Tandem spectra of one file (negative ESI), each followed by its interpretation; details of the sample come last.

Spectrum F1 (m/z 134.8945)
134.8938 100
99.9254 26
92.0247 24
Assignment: Reads as inorganic or metal-containing ion. A better scan would help confirm this. The spectrum may be mixed. Observed at 6.1 min. CE 35.

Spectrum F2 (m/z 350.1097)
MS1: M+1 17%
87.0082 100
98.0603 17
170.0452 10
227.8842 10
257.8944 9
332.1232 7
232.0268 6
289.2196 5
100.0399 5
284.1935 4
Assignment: C13H20NO10-; most likely C13H21NO10 as [M-H]-. No structure assigned. Likely class: Organooxygen compounds. A better scan would help confirm this. Observed at 6.0 min. CE 35.
Candidates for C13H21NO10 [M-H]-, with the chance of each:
- 0.35 N-Acetyl-9-O-acetylneuraminic acid, CC(=O)NC1C(O)CC(O)(C(=O)O)OC1C(O)C(O)COC(C)=O
- 0.10 7-O-Acetyl-N-acetylneuraminic acid, CC(=O)NC1C(O)CC(O)(C(=O)O)OC1C(OC(C)=O)C(O)CO
- 0.06 CC(=O)NC1C(OC(C)=O)CC(O)(C(=O)O)OC1C(O)C(O)CO
- 0.49 other
Annotated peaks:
- 87.0082 = C3H3O3-
- 98.0603 = C5H8NO-
- 100.0399 = C4H6NO2-
- 170.0452 = C7H8NO4- (loss of C6H12O6)

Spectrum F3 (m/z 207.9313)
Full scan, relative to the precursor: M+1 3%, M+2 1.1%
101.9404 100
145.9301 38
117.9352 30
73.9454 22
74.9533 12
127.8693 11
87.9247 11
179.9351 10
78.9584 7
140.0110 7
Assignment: Reads as inorganic or metal-containing ion. Observed at 6.1 min. CE 35.

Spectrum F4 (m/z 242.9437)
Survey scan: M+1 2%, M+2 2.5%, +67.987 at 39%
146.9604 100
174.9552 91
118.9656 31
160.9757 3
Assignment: Reads as inorganic or metal-containing ion. A better scan would help confirm this. Observed at 6.1 min. CE 35.

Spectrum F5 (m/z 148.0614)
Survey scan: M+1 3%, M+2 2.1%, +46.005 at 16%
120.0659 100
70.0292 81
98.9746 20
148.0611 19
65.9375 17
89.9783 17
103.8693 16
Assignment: Best ion formula, uncertain: C5H10NO4-. Observed at 6.1 min. CE 35.
Annotated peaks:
- 70.0292 = C3H4NO- (loss of C2H6O3)
- 120.0659 = C4H10NO3- (loss of CO)
- 148.0611 = precursor

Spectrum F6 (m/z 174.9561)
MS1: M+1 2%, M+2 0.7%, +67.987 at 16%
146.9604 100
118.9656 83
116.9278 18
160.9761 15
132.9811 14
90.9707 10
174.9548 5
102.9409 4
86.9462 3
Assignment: Likely calcium adduct ion: CaC3H3O6-. Observed at 6.1 min. CE 35.

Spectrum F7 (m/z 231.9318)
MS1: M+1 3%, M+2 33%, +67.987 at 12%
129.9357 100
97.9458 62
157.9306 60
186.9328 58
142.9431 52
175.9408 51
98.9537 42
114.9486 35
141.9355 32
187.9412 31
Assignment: Reads as inorganic or metal-containing ion. Observed at 6.0 min. CE 35.

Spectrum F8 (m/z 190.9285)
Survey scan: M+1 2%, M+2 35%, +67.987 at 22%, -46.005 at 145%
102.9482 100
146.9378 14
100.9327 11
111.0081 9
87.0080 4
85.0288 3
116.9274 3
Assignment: Reads as inorganic or metal-containing ion. Observed at 6.1 min. CE 35.

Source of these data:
Source: Homo sapiens
Acquired on: Thermo Fusion Tribrid Orbitrap
Sample: treatment: before FMT-AID; clinical group: ulcerative colitis; material: colon biopsy; factor: Pre-FMT; sample source: Biopsy
Project: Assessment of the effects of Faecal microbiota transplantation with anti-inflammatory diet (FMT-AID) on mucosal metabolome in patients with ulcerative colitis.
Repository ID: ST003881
